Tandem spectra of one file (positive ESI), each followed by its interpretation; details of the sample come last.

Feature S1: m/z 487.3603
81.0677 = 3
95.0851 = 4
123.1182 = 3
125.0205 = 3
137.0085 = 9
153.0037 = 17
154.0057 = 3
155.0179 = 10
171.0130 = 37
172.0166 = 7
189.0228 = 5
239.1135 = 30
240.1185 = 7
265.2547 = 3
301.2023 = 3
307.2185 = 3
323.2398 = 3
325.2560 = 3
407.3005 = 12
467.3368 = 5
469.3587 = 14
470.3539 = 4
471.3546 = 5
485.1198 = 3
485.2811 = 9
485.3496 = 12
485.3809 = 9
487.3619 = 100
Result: Ion formula probably C25H52NaO7+. Another ion of the same compound would help confirm this. Observed at 412 s.

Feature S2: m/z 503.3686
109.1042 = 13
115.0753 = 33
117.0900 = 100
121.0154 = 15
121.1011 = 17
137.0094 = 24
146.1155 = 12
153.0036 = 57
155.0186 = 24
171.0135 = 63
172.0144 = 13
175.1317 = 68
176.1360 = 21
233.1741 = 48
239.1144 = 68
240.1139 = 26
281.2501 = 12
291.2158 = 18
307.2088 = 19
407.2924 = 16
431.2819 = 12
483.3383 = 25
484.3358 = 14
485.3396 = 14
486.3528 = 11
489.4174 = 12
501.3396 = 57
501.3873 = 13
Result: By mass alone: 121.1011 C9H13+, 115.0753 C6H11O2+. Observed at 414 s.

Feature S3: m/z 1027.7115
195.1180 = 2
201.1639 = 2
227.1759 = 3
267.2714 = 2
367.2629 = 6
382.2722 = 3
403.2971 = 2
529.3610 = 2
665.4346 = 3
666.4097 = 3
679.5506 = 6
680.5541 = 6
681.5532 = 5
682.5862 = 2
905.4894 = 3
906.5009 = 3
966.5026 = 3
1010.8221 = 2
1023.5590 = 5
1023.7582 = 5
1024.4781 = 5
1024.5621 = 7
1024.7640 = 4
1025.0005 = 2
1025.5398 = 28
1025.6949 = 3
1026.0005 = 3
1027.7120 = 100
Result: Ion formula probably C51H104NaO18+. Another ion of the same compound would help confirm this. Observed at 418 s.

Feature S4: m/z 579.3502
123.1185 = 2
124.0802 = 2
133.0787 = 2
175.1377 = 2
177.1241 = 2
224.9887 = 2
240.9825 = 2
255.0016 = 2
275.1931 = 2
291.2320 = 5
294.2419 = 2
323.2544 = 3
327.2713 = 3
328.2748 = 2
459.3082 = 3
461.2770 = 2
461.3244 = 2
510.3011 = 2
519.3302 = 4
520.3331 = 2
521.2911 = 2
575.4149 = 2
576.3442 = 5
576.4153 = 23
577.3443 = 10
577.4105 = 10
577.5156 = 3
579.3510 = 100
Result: Precursor loses C2H4O2 to 519.3302. Observed at 418 s.

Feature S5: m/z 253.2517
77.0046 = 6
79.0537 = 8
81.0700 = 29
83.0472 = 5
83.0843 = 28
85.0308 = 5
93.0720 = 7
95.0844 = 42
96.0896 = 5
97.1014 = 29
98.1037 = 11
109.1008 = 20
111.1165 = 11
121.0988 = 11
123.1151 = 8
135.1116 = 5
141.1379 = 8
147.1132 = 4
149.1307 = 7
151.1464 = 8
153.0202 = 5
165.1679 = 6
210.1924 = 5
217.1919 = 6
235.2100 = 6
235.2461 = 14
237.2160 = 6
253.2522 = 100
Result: Ion formula probably C17H33O+. Observed at 418 s.

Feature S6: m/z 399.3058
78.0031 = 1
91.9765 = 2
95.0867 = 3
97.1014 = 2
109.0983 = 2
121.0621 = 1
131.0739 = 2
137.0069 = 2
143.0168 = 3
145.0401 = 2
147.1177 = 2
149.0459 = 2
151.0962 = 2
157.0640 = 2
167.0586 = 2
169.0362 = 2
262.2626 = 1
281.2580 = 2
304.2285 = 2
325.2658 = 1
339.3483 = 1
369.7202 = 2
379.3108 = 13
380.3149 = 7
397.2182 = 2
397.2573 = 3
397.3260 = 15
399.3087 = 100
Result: By mass alone: 97.1014 C7H13+. Observed at 423 s.

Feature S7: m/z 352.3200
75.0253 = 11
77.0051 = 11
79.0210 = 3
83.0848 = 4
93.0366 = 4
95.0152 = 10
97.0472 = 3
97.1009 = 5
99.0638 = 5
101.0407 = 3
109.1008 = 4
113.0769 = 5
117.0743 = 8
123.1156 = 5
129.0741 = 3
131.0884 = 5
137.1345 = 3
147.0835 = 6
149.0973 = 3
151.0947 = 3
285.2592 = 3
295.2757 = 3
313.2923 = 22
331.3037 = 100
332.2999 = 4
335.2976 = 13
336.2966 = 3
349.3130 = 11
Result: Ion formula probably C22H42NO2+. This scan alone may not settle the call. Much of the strong signal is not assigned to this ion. Observed at 427 s.

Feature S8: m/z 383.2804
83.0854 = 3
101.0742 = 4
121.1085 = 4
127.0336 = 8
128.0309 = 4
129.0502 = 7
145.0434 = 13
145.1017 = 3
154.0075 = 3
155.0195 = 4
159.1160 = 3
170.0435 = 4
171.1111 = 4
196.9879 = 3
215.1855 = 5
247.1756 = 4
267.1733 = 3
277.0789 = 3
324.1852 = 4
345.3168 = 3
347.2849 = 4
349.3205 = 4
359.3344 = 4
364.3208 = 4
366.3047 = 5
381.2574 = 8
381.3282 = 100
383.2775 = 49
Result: Ion formula probably C22H39O5+. This scan alone may not settle the call. Observed at 429 s.

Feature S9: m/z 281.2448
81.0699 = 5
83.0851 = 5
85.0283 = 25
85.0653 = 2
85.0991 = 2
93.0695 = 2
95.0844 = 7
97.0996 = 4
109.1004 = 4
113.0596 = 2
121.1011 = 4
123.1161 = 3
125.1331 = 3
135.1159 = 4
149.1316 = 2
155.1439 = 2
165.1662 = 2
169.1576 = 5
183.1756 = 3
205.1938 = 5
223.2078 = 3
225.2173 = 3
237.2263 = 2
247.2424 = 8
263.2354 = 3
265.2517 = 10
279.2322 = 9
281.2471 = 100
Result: Ion formula probably C18H33O2+. Observed at 430 s.
Peak formulas, by exact mass: 81.0699: C6H9+ | 83.0851: C6H11+ | 85.0283: C4H5O2+ | 85.0653: C5H9O+ | 93.0695: C7H9+ | 95.0844: C7H11+ | 109.1004: C8H13+ | 113.0596: C6H9O2+ | 121.1011: C9H13+ | 123.1161: C9H15+ | 125.1331: C9H17+ | 135.1159: C10H15+ | 149.1316: C11H17+ | 169.1576: C11H21O+ | 205.1938: C15H25+ (C3H8O2 lost) | 263.2354: C18H31O+ (H2O lost) | 281.2471: C18H33O2+ (precursor)

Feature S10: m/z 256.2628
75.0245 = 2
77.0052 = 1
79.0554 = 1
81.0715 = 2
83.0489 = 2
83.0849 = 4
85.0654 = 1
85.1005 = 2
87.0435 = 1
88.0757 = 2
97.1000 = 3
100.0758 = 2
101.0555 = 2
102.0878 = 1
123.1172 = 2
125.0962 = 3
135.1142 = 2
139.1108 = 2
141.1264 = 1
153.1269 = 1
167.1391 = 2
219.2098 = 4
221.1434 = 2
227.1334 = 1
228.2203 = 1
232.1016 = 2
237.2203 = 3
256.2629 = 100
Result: Ion formula probably C16H34NO+. Observed at 433 s.

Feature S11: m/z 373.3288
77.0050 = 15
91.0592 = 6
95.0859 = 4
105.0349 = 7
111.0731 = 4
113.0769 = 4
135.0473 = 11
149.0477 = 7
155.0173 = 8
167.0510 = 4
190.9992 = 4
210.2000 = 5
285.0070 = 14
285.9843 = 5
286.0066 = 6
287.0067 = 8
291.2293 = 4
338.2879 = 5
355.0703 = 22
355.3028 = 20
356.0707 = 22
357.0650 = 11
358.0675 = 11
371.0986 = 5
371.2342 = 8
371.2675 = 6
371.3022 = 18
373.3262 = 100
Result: By mass alone: 95.0859 C7H11+. Observed at 434 s.

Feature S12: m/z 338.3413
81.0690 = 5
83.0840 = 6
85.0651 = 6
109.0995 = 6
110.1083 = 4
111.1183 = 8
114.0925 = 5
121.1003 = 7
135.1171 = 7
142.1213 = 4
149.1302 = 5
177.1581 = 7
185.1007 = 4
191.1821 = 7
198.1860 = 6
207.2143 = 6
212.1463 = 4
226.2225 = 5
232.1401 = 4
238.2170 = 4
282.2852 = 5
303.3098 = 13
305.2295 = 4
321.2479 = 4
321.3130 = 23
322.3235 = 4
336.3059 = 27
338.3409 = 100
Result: Ion formula C22H44NO+; adduct and structure open. Observed at 435 s.

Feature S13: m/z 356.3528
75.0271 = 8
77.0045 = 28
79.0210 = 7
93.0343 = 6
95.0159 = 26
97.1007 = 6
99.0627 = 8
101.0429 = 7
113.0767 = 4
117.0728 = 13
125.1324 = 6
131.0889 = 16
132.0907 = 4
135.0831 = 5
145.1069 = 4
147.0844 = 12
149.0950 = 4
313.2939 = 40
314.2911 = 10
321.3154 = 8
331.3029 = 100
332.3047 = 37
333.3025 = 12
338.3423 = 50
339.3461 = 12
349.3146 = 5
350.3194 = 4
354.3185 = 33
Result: Ion formula C22H46NO2+; adduct and structure open. Much of the strong signal is not assigned to this ion. Observed at 435 s.

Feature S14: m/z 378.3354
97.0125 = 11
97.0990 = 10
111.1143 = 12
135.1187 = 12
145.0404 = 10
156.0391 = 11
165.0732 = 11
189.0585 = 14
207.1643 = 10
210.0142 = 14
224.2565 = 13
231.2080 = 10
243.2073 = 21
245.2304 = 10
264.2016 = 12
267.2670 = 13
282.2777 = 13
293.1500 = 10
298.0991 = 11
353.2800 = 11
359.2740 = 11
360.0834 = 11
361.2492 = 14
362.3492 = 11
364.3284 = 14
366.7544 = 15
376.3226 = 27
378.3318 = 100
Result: Ion formula C22H45NNaO2+; adduct and structure open. Another ion of the same compound would help confirm this. Observed at 436 s.

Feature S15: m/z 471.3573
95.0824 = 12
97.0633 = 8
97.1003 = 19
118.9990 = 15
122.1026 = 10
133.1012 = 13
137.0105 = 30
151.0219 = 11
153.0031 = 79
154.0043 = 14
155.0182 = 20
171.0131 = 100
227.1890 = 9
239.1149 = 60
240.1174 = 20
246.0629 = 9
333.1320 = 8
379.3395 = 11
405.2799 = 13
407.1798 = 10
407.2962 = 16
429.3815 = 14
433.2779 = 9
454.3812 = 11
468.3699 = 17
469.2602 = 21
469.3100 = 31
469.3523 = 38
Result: By mass alone: 133.1012 C10H13+, 97.1003 C7H13+. Observed at 438 s.

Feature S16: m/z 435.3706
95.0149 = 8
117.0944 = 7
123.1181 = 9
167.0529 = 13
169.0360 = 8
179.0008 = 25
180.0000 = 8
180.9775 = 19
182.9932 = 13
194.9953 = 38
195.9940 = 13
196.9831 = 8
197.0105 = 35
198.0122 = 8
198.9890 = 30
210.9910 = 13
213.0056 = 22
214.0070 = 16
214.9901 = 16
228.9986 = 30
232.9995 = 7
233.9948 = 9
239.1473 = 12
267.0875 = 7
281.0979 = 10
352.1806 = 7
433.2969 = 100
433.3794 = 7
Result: Ion formula probably C24H51O6+. This scan alone may not settle the call. Much of the strong signal is not assigned to this ion. Observed at 440 s.

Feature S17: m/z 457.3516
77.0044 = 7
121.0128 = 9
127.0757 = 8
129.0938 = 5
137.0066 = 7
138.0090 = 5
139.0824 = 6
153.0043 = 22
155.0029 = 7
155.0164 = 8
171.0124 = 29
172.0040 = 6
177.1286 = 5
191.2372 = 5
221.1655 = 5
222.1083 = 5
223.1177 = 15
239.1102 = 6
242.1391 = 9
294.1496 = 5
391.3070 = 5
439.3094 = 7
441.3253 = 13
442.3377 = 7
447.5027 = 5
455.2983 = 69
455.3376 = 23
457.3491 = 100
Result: Ion formula probably C26H49O6+. This scan alone may not settle the call. Observed at 441 s.

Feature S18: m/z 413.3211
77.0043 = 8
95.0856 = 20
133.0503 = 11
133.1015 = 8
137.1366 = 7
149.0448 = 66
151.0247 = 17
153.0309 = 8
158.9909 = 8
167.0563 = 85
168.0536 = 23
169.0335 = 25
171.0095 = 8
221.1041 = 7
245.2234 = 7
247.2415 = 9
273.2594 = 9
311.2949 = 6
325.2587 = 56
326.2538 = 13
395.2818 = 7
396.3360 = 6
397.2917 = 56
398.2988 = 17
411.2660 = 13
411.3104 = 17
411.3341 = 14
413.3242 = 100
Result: By mass alone: 133.1015 C10H13+, 95.0856 C7H11+. Observed at 441 s.

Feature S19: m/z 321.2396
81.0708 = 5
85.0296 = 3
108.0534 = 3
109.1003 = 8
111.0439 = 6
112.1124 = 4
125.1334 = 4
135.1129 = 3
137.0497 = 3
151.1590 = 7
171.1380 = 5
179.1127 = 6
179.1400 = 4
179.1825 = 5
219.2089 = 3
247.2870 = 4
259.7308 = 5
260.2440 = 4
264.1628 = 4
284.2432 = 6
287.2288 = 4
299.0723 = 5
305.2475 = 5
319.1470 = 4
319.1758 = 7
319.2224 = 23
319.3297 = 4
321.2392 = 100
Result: Ion formula probably C18H34NaO3+. Another ion of the same compound would help confirm this. Observed at 442 s.

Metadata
Instrument: maXis
Study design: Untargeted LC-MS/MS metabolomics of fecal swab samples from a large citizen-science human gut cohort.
Run type: blank
Study: AmericanGut3K dataset
